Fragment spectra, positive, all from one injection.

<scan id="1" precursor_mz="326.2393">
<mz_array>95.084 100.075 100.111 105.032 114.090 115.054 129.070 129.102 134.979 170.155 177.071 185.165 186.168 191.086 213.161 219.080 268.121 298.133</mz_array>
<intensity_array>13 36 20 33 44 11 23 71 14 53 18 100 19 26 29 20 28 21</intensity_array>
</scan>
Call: Small ions: 170.155 C10H20NO+, 100.111 C6H14N+. It comes off at 7.7 min.

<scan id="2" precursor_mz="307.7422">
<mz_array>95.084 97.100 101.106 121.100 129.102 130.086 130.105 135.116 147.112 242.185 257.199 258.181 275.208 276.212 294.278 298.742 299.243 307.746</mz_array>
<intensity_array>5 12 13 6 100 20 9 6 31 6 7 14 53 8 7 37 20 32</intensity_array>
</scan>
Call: Small ions: 101.106 C5H13N2+, 97.100 C7H13+. It comes off at 7.7 min.

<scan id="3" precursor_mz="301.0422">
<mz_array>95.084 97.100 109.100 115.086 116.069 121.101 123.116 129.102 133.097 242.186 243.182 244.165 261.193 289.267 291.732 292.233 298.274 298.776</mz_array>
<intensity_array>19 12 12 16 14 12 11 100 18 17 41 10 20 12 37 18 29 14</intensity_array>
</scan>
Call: Small ions: 116.069 C5H10NO2+, 115.086 C5H11N2O+, 97.100 C7H13+. It comes off at 7.7 min.

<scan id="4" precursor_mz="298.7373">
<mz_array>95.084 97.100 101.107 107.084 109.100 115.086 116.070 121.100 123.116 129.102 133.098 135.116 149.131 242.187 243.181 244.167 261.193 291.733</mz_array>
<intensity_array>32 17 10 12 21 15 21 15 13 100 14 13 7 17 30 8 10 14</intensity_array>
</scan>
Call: Small ions: 97.100 C7H13+. It comes off at 7.7 min.

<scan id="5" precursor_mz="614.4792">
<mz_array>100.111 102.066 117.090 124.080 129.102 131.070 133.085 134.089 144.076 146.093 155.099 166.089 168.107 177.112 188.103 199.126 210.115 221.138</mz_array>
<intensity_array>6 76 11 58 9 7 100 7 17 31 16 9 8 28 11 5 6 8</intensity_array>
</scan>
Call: Tentative composition C31H68NO10+. Confidence 0.51. It comes off at 7.8 min.
Peak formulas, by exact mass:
117.090: C6H13O2+
131.070: C6H11O3+
133.085: C6H13O3+
177.112: C8H17O4+
221.138: C10H21O5+

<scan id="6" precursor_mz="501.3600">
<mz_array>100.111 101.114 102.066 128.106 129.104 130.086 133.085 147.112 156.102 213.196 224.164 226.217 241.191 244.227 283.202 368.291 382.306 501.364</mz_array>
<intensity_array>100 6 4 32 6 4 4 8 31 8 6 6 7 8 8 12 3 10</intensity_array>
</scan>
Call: C25H49N4O6+; most likely C25H48N4O6 as [M+H]+. No structure assigned. A better scan would help confirm this. Confidence 0.93. It comes off at 7.8 min.
Peak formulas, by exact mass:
100.111: C6H14N+
102.066: C3H8N3O+
128.106: C7H14NO+
147.112: C6H15N2O2+
156.102: C8H14NO2+
213.196: C12H25N2O+
224.164: C13H22NO2+
226.217: C14H28NO+
244.227: C14H30NO2+
283.202: C15H27N2O3+
368.291: C20H38N3O3+
501.364: precursor
Chance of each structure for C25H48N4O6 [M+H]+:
CCCCCCCCCCCC(O)CC(=O)NC(CCC(N)=O)C(=O)NC(CCCCN)C(=O)O (in silico) 0.14
other 0.86

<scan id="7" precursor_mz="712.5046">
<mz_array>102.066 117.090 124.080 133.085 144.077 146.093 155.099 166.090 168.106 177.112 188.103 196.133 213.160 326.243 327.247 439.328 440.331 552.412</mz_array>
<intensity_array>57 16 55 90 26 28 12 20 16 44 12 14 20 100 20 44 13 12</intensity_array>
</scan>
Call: Tentative composition C39H66N7O5+. Confidence 0.56. It comes off at 7.8 min.
Peak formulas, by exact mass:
102.066: C3H8N3O+
117.090: C6H13O2+
144.077: C5H10N3O2+
188.103: C7H14N3O3+
196.133: C11H18NO2+
213.160: C11H21N2O2+

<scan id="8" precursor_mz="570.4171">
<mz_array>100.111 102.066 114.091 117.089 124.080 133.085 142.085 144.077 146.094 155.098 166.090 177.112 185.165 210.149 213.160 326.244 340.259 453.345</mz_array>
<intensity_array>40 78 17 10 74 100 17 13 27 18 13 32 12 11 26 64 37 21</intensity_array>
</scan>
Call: C29H56N5O6+; most likely C29H55N5O6 as [M+H]+. No structure assigned. Likely class: Carboxylic acids and derivatives. A better scan would help confirm this. Confidence 0.92. It comes off at 7.8 min.
Peak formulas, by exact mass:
100.111: C6H14N+
102.066: C3H8N3O+
114.091: C6H12NO+
117.089: C6H13O2+
142.085: C7H12NO2+
144.077: C5H10N3O2+
185.165: C10H21N2O+
210.149: C12H20NO2+
213.160: C11H21N2O2+
326.244: C17H32N3O3+
340.259: C18H34N3O3+
453.345: C24H45N4O4+

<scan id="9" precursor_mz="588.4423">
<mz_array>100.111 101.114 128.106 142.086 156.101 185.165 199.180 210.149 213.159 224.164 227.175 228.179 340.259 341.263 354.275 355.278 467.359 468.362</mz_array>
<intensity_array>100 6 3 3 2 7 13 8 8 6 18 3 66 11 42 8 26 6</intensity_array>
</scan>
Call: [M+H]+ of C33H57N5O4; a weak lead is CNC(C(=O)N(C)C(C(=O)N(C)C(C(=O)N(C)C(CC(C)C)C(=O)NCCc1ccccc1)C(C)C)C(C)C)C(C)C or something close to it. Likely class: Carboxylic acids and derivatives. Confidence 0.51. It comes off at 7.9 min.
Peak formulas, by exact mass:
100.111: C6H14N+
185.165: C10H21N2O+
199.180: C11H23N2O+
210.149: C12H20NO2+
213.159: C11H21N2O2+
224.164: C13H22NO2+
227.175: C12H23N2O2+

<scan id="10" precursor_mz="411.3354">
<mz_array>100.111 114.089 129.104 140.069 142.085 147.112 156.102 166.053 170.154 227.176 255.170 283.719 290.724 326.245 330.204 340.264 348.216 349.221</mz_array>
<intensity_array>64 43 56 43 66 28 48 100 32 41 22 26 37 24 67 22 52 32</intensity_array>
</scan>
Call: Small ions: 100.111 C6H14N+. It comes off at 7.9 min.

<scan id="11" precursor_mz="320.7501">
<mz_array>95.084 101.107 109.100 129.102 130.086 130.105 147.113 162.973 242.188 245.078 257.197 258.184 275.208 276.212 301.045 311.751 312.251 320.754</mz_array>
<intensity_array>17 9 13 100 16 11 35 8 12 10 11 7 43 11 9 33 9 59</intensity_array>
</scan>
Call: Small ions: 101.107 C5H13N2+. It comes off at 8.0 min.

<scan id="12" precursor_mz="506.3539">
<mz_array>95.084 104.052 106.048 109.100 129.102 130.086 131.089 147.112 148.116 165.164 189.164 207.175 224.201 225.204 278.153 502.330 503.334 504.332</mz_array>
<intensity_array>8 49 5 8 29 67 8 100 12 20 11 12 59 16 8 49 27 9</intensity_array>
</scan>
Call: Tentative composition C28H48N3O5+. A better scan would help confirm this. Confidence 0.71. It comes off at 8.0 min.
Peak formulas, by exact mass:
95.084: C7H11+
106.048: C3H8NO3+
109.100: C8H13+
129.102: C6H13N2O+
130.086: C6H12NO2+
147.112: C6H15N2O2+
165.164: C12H21+
189.164: C14H21+
207.175: C14H23O+
224.201: C14H26NO+
278.153: C19H20NO+

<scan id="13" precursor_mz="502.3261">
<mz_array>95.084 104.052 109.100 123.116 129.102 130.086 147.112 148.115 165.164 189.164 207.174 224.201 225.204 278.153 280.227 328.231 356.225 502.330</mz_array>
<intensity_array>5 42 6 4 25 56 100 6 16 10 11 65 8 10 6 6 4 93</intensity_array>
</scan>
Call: C25H48N3O5S+; most likely C25H47N3O5S as [M+H]+. No structure assigned. Likely class: Carboxylic acids and derivatives. Confidence 0.82. It comes off at 8.0 min.
Peak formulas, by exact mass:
95.084: C7H11+
104.052: C4H10NS+
109.100: C8H13+
129.102: C6H13N2O+
130.086: C6H12NO2+
147.112: C6H15N2O2+
165.164: C12H21+
189.164: C14H21+
207.174: C14H23O+
224.201: C14H26NO+
278.153: C11H24N3O3S+
280.227: C17H30NO2+
328.231: C18H34NO2S+
502.330: precursor
Chance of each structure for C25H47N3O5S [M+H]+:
CCCCC=CCCCCCC(O)CC(=O)NC(CCSC)C(=O)NC(CCCCN)C(=O)O (in silico) 0.10
other 0.90

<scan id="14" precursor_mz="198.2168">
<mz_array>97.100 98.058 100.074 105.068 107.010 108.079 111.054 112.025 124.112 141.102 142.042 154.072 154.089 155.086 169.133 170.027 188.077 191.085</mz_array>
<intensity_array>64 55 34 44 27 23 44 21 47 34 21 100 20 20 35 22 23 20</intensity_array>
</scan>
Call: Unknown. It comes off at 8.1 min.

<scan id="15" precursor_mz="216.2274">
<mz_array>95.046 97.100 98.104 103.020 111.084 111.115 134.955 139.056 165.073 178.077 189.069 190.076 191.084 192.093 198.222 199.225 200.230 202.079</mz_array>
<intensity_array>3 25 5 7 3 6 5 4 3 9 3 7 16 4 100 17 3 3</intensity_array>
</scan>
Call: No confident match or formula. It comes off at 8.1 min.

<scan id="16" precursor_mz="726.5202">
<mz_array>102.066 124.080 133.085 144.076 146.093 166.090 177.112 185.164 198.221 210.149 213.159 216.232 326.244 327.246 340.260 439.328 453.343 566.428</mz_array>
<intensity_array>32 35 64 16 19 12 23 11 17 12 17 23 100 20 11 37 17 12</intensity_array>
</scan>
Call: Tentative composition C40H68N7O5+. A better scan would help confirm this. Confidence 0.73. It comes off at 8.1 min.
Peak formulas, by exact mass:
102.066: C3H8N3O+
144.076: C5H10N3O2+
185.164: C10H21N2O+
198.221: C13H28N+
210.149: C12H20NO2+
213.159: C11H21N2O2+
216.232: C13H30NO+

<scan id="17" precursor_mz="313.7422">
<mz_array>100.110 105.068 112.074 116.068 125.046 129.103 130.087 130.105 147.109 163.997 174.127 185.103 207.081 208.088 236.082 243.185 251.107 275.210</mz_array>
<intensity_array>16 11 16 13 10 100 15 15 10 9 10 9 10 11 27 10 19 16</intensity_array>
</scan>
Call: Small ions: 100.110 C6H14N+. It comes off at 8.1 min.

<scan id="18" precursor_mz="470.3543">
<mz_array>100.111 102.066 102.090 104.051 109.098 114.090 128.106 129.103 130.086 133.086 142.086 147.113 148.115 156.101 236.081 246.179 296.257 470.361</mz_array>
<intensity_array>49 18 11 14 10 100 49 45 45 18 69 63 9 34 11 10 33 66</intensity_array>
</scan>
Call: Tentative composition C25H48N3O5+. A better scan would help confirm this. Confidence 0.64. It comes off at 8.1 min.
Peak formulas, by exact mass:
100.111: C6H14N+
102.066: C3H8N3O+
102.090: C5H12NO+
104.051: C7H6N+
114.090: C6H12NO+
128.106: C7H14NO+
129.103: C6H13N2O+
130.086: C6H12NO2+
142.086: C7H12NO2+
147.113: C6H15N2O2+
156.101: C8H14NO2+
246.179: C11H24N3O3+
296.257: C18H34NO2+
470.361: precursor

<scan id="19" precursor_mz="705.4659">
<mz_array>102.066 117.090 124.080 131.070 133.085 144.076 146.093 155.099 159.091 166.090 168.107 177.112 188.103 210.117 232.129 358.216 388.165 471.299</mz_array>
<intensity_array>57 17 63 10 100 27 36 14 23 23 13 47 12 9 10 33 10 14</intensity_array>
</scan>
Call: C37H65N6O5S+; most likely C37H64N6O5S as [M+H]+. No structure assigned. Likely class: Carboxylic acids and derivatives. A better scan would help confirm this. Confidence 0.84. It comes off at 8.1 min.
Peak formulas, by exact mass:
102.066: C3H8N3O+
117.090: C6H13O2+
131.070: C6H11O3+
144.076: C5H10N3O2+
159.091: C10H11N2+
166.090: C6H16NO2S+

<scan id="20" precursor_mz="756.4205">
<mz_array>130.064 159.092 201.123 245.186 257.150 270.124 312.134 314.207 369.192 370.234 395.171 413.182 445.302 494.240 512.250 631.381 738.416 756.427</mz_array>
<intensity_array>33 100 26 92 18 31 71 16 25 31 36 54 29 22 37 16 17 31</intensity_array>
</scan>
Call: [M+H]+ of C38H57N7O9; a weak lead is CCC(C)C1NC(=O)C(C(C)C)NC(=O)C(C(C)O)NC(=O)C(Cc2c[nH]c3ccccc23)NC(=O)C(NC(C)=O)C(C)OC(=O)C(CC(C)C)NC1=O or something close to it. Likely class: Peptidomimetics. Confidence 0.52. It comes off at 8.1 min.
Peak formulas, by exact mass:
130.064: C9H8N+
159.092: C10H11N2+
201.123: C9H17N2O3+
512.250: C26H34N5O6+
738.416: C38H56N7O8+ (H2O lost)
756.427: precursor
Chance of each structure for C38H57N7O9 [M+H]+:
CCC(C)C1NC(=O)C(C(C)C)NC(=O)C(C(C)O)NC(=O)C(Cc2c[nH]c3ccccc23)NC(=O)C(NC(C)=O)C(C)OC(=O)C(CC(C)C)NC1=O 0.38
other 0.62

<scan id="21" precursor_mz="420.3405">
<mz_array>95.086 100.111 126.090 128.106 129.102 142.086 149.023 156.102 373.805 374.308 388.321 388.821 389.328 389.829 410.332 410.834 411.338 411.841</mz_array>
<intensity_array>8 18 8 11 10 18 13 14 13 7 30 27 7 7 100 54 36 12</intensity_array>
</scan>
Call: Small ions: 100.111 C6H14N+, 95.086 C7H11+. It comes off at 8.2 min.

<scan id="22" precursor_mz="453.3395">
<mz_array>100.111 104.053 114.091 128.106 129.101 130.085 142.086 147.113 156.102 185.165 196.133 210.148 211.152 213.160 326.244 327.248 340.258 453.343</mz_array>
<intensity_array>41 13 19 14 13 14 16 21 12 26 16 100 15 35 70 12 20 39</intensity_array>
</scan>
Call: Tentative composition C24H45N4O4+. Confidence 0.55. It comes off at 8.2 min.
Peak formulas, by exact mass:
100.111: C6H14N+
114.091: C6H12NO+
128.106: C7H14NO+
129.101: C6H13N2O+
130.085: C6H12NO2+
142.086: C7H12NO2+
147.113: C6H15N2O2+
156.102: C8H14NO2+
185.165: C10H21N2O+
196.133: C11H18NO2+
210.148: C12H20NO2+
453.343: precursor

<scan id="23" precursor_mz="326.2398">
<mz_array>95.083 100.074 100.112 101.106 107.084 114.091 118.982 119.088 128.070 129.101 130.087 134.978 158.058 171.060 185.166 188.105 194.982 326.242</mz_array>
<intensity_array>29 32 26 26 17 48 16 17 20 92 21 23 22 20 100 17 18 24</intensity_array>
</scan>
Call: Small ions: 101.106 C5H13N2+, 100.112 C6H14N+. It comes off at 8.3 min.

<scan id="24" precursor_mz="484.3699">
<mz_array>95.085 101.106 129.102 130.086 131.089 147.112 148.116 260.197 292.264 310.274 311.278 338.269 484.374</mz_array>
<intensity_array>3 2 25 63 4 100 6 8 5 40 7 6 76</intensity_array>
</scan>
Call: C26H50N3O5+; most likely C26H49N3O5 as [M+H]+. No structure assigned. Confidence 0.85. It comes off at 8.3 min.
Peak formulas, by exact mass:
129.102: C6H13N2O+
130.086: C6H12NO2+
147.112: C6H15N2O2+
292.264: C19H34NO+
310.274: C19H36NO2+
338.269: C20H36NO3+
484.374: precursor

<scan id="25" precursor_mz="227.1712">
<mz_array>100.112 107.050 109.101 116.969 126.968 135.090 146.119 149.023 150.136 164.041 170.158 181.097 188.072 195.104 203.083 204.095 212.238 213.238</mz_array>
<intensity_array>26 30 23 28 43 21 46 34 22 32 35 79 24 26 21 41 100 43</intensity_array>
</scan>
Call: Tentative composition C12H23N2O2+. Possibly formed in the source. Much of the strong signal is not assigned to this ion. It comes off at 8.3 min.

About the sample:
Source: Photorhabdus or Xenorhabdus
Acquired on: impact
Study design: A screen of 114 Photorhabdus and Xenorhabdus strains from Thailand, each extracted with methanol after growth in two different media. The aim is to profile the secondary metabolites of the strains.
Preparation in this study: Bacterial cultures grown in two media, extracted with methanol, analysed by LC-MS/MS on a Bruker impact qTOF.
Run details: material: bacterial culture extract; method: Bruker impact qTOF LC-MS/MS; extract: methanol
Title: PhotoXeno Thai screen
